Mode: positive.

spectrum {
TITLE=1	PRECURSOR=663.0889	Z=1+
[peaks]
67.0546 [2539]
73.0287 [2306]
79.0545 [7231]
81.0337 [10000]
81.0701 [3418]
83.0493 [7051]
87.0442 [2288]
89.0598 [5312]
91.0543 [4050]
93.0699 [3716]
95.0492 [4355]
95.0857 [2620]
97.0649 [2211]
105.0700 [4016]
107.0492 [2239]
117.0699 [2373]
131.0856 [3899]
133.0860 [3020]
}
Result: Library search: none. Candidate ion formulas, none certain: C21H27O24+, score 0.87. The first would be C21H26O24 as [M+H]+. If C21H27O24+: peaks explained: 117.0699 C9H9+, 107.0492 C7H7O+, 105.0700 C8H9+, 97.0649 C6H9O+, 95.0857 C7H11+, 95.0492 C6H7O+, 93.0699 C7H9+, 91.0543 C7H7+, 89.0598 C4H9O2+, 87.0442 C4H7O2+, 83.0493 C5H7O+, 81.0701 C6H9+, 81.0337 C5H5O+, 79.0545 C6H7+, 73.0287 C3H5O2+, 67.0546 C5H7+. Retention time: 285 s.

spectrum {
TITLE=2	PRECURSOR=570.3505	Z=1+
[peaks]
67.0546 [1969] "C5H7+"
73.0287 [3499] "C3H5O2+"
79.0545 [3064] "C6H7+"
81.0337 [3767] "C5H5O+"
81.0702 [2274] "C6H9+"
83.0494 [3562] "C5H7O+"
87.0442 [3167] "C4H7O2+"
89.0599 [10000] "C4H9O2+"
91.0544 [1902] "C7H7+"
93.0701 [2234] "C7H9+"
95.0492 [2542] "C6H7O+"
95.0858 [1660] "C7H11+"
97.0649 [1782] "C6H9O+"
102.0678 [1415]
105.0700 [2007] "C8H9+"
131.0858 [1694]
133.0861 [5581]
199.1332 [2030] "C11H19O3+"
}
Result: Tentative composition C26H52NO12+. Another ion of the same compound would help confirm this. Estimated probability 0.51. Retention time: 287 s.

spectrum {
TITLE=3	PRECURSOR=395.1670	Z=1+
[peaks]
73.0286 [534] "C3H5O2+"
81.0702 [445] "C6H9+"
87.0442 [868] "C4H7O2+"
89.0597 [1741] "C4H9O2+"
105.0698 [906] "C8H9+"
119.0856 [478] "C9H11+"
131.0854 [895]
133.0858 [1077]
133.1014 [1219]
147.1172 [861] "C11H15+"
175.1122 [837] "C12H15O+"
183.1380 [470] "C11H19O2+"
193.1224 [1014] "C12H17O2+"
199.1328 [430] "C11H19O3+"
215.1280 [2744] "C11H19O4+"
275.1262 [1989] "C14H20NaO4+"
335.1461 [4380] "C16H24NaO6+ loss of C2H4O2"
395.1674 [10000] "C18H28NaO8+ precursor"
}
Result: C18H28NaO8+; most likely C18H28O8 as [M+Na]+. No structure assigned. Estimated probability 0.78. Retention time: 282 s.

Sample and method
Mass spectrometer: Q Exactive
Run type: blank
Method: C18 RP-UHPLC Q Exactive positive
Study: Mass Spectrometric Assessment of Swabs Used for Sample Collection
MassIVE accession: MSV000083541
